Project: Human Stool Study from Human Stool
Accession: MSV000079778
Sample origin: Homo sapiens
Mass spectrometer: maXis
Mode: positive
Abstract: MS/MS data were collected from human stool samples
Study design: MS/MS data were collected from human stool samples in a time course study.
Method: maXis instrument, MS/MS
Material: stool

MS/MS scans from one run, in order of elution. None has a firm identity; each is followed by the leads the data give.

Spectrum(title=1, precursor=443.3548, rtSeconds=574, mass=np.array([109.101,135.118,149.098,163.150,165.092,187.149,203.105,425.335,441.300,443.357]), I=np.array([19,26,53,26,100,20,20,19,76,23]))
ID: Composition C29H47O3+; not identified further.

Spectrum(title=2, precursor=571.2850, rtSeconds=575, mass=np.array([112.076,192.103,201.056,225.057,310.145,338.140,373.110,458.201,486.196,487.199]), I=np.array([30,52,56,34,45,50,44,40,100,33]), label=["C6H10NO+","C11H14NO2+","C12H9O3+","C14H9O3+","C19H20NO3+","C20H20NO4+","C23H17O5+","","",""])
ID: Composition C34H39N2O6+; not identified further. Likely class: Benzodioxoles. Estimated probability 0.98.

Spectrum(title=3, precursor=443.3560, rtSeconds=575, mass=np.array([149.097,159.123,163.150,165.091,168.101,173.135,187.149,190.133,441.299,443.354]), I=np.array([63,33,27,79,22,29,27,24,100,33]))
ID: Tentative composition C29H47O3+. Some main peaks are unassigned, so the spectrum may be mixed.

Spectrum(title=4, precursor=615.3187, rtSeconds=584, mass=np.array([148.074,202.084,311.140,315.170,316.176,317.210,320.259,321.245,327.170,615.320]), I=np.array([17,87,18,100,16,47,51,61,33,14]), label=["C7H11NNaO+","","","","","","","C20H33O3+","","precursor"])
ID: Tentative composition C33H44N4NaO6+. Another ion of the same compound would help confirm this. Estimated probability 0.62.

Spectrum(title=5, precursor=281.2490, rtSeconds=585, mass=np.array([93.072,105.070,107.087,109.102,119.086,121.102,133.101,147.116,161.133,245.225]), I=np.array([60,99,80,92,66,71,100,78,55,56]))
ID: Composition C18H33O2+; not identified further.

Spectrum(title=6, precursor=459.3504, rtSeconds=588, mass=np.array([109.103,121.103,147.117,149.096,163.146,165.091,173.135,175.149,205.124,457.337]), I=np.array([23,18,15,100,15,95,20,25,18,28]), label=["","C9H13+","C11H15+","C10H13O+","","C10H13O2+","","C13H19+","C13H17O2+",""])
ID: Tentative composition C29H47O4+. Estimated probability 0.87.

Spectrum(title=7, precursor=471.3523, rtSeconds=594, mass=np.array([135.118,149.096,175.149,189.165,217.160,235.171,271.207,317.213,407.333,471.352]), I=np.array([11,8,9,19,10,29,9,21,6,100]), label=["C10H15+","C10H13O+","C13H19+","C14H21+","C15H21O+","C15H23O2+","C19H27O+","C20H29O3+","C29H43O+","precursor"])
ID: [M+H]+ of C30H46O4, probably enoxolone, CC1(C(=O)O)CCC2(C)CCC3(C)C(=CC(=O)C4C5(C)CCC(O)C(C)(C)C5CCC43C)C2C1. Estimated probability 0.86.
Chance of each structure for C30H46O4 [M+H]+: enoxolone, CC1(C(=O)O)CCC2(C)CCC3(C)C(=CC(=O)C4C5(C)CCC(O)C(C)(C)C5CCC43C)C2C1 (0.86); none of these (0.14)

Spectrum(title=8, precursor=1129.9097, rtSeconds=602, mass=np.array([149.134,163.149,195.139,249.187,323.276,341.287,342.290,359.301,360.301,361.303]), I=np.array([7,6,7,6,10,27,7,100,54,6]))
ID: Small ions: 163.149 C12H19+, 149.134 C11H17+. No formula scored well. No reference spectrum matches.

Spectrum(title=9, precursor=433.3345, rtSeconds=603, mass=np.array([147.117,151.076,159.119,161.133,173.133,255.212,256.214,273.223,274.226,415.324]), I=np.array([17,11,10,20,8,100,24,81,16,16]), label=["C11H15+","C9H11O2+","","C12H17+","C13H17+","C19H27+","","C19H29O+","","C27H43O3+"])
ID: Tentatively Barbourgenin, CC1C2C(CC3C4CCC5CC(O)CCC5(C)C4CCC32C)OC12CCC(CO)CO2 or a related isomer (C27H44O4, [M+H]+). Estimated probability 0.50.

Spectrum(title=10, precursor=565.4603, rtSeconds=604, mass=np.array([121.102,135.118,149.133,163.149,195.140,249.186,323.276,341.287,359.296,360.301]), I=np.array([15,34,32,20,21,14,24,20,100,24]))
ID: Small ions: 163.149 C12H19+, 149.133 C11H17+, 135.118 C10H15+, 121.102 C9H13+. No formula scored well. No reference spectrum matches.

Spectrum(title=11, precursor=735.5980, rtSeconds=604, mass=np.array([135.118,149.132,195.137,263.202,291.234,301.143,341.286,359.297,360.301,387.215]), I=np.array([19,20,22,18,21,30,19,100,18,40]), label=["C10H15+","C11H17+","","C17H27O2+","C19H31O2+","","C24H37O+","C24H39O2+","",""])
ID: Tentative composition C48H79O5+. Estimated probability 0.64.

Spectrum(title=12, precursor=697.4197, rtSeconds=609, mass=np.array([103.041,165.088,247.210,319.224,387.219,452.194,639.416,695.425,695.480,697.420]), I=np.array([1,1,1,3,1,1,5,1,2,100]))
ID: Composition C35H62NaO12+; not identified further. Another ion of the same compound would help confirm this.

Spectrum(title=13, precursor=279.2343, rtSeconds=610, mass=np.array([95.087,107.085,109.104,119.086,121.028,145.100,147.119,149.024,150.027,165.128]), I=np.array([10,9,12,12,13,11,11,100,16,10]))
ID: Tentative composition C18H31O2+. Some main peaks are unassigned, so the spectrum may be mixed.

Spectrum(title=14, precursor=736.4913, rtSeconds=611, mass=np.array([103.039,131.068,133.086,147.066,177.114,235.125,247.205,248.209,291.235,736.495]), I=np.array([64,30,34,32,29,36,56,33,100,41]), label=["C4H7O3+","","C6H13O3+","C6H11O4+","C8H17O4+","","C17H27O+","","C19H31O2+","precursor"])
ID: Tentative composition C37H70NO13+. Estimated probability 0.53.

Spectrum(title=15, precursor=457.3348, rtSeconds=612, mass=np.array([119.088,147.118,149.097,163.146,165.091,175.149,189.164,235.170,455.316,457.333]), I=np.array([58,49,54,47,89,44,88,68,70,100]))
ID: Tentative composition C29H45O4+.

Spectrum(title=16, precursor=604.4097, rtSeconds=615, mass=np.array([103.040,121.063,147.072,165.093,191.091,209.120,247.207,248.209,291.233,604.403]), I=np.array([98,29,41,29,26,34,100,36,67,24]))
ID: Tentative composition C31H58NO10+.

Spectrum(title=17, precursor=323.2595, rtSeconds=623, mass=np.array([107.087,109.102,121.102,135.119,139.113,149.134,163.151,177.165,247.242,323.256]), I=np.array([53,51,59,100,43,79,68,67,69,46]), label=["","C8H13+","C9H13+","","C9H15O+","C11H17+","","C13H21+","","precursor"])
ID: Tentative composition C18H36NaO3+. Estimated probability 0.75.
Chance of each structure for C18H36O3 [M+Na]+: 18-hydroxyoctadecanoic acid, O=C(O)CCCCCCCCCCCCCCCCCO (0.24); 10(S)-Hydroxyoctadecanoic acid, CCCCCCCCC(O)CCCCCCCCC(=O)O (0.11); 9-hydroxy-octadecanoate, CCCCCCCCCC(O)CCCCCCCC(=O)O (0.04); 11-Hydroxystearic acid, CCCCCCCC(O)CCCCCCCCCC(=O)O (0.04); none of these (0.57)

Spectrum(title=18, precursor=247.2440, rtSeconds=623, mass=np.array([91.054,93.070,107.087,109.100,121.102,135.116,149.133,163.149,177.164,247.243]), I=np.array([63,69,99,44,97,100,72,75,44,45]), label=["C7H7+","C7H9+","C8H11+","","C9H13+","","C11H17+","C12H19+","C13H21+","precursor"])
ID: Composition C18H31+; not identified further. Estimated probability 1.00.

Spectrum(title=19, precursor=265.2552, rtSeconds=624, mass=np.array([93.071,95.087,107.085,109.102,121.102,135.118,149.133,163.148,247.245,265.255]), I=np.array([62,72,82,57,70,100,74,45,49,50]), label=["C7H9+","C7H11+","C8H11+","C8H13+","C9H13+","C10H15+","C11H17+","C12H19+","","precursor"])
ID: Tentative composition C18H33O+. Estimated probability 0.80.

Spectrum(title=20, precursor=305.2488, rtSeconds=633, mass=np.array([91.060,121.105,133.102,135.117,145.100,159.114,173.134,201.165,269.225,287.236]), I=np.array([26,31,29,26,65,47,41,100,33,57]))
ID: Composition C20H33O2+; not identified further. A better scan would help confirm this.

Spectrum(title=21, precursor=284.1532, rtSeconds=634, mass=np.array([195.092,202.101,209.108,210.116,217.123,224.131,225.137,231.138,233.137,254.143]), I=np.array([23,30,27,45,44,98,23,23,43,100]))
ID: Losses from the precursor: CH2O to 254.143, C2H4O2 to 224.131. No formula scored well. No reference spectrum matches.

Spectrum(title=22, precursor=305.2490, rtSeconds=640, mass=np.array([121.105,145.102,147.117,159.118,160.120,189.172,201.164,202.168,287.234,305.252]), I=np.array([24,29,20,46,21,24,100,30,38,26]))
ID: Composition C20H33O2+; not identified further.

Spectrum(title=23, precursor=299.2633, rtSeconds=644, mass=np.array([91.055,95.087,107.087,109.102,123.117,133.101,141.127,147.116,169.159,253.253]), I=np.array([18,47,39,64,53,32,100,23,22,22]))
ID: Small ions: 95.087 C7H11+, 91.055 C7H7+. Commonly read as 91.055 (benzyl or tropylium), though other structures fit. No formula scored well. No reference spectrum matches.

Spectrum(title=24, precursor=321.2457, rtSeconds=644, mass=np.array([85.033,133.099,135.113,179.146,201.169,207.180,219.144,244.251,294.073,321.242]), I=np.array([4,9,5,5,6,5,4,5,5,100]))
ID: Tentative composition C20H33O3+. A better scan would help confirm this.

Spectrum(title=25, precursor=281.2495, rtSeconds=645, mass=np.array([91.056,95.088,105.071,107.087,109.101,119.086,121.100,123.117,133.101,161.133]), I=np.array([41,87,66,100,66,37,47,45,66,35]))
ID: Composition C18H33O2+; not identified further. A better scan would help confirm this.

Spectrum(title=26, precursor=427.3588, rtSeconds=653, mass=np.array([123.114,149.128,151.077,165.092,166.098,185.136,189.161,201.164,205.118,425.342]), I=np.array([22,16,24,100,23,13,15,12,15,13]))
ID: Tentative composition C29H47O2+.

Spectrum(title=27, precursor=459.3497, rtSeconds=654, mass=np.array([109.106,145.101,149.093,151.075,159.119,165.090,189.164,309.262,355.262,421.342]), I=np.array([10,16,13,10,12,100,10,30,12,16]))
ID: No formula scored well. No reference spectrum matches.

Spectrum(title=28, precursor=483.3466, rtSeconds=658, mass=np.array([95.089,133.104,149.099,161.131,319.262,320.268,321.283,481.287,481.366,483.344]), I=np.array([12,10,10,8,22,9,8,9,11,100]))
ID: No formula scored well. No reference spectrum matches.

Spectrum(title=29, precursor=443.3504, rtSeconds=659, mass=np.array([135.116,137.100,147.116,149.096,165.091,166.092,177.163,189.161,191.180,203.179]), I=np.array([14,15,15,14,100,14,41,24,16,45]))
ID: No formula scored well. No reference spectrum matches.

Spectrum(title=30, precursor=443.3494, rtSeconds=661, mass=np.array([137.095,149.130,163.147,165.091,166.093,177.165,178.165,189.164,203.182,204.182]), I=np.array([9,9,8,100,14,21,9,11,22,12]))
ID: No formula scored well. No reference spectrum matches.
